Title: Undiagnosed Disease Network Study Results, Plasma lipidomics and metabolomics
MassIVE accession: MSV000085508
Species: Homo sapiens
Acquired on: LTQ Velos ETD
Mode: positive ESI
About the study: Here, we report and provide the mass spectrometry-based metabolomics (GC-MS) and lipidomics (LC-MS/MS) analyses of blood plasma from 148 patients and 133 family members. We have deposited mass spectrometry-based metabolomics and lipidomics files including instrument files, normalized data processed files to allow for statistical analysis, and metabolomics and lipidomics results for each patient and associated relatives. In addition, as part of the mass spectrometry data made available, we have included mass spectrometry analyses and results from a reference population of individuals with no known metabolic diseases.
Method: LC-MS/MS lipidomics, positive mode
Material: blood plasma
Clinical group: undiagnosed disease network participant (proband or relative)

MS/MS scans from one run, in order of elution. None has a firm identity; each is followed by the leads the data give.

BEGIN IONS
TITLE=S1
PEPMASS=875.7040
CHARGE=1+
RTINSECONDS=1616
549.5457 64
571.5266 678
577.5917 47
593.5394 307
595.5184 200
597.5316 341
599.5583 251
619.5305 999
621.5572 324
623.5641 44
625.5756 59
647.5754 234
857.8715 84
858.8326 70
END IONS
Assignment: Ion formula C55H96NaO6+; adduct and structure open. This scan alone may not settle the call.
Assigned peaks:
571.5266: C35H71O5+
577.5917: C39H77O2+
599.5583: C37H75O5+
625.5756: C39H77O5+
647.5754: C45H75O2+

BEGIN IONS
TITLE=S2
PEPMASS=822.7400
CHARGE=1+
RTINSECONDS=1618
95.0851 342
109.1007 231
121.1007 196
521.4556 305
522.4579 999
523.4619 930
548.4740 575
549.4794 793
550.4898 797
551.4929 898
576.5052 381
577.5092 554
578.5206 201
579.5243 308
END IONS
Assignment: Best ion formula, uncertain: C51H98NO6+. What was isolated is the M+2 isotope of that ion.

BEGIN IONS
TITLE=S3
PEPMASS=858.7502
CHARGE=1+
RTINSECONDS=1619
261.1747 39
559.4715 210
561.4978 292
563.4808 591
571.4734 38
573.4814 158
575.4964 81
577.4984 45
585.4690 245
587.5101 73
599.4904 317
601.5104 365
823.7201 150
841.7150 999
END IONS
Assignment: Ion formula C54H100NO6+; adduct and structure open. This scan alone may not settle the call.
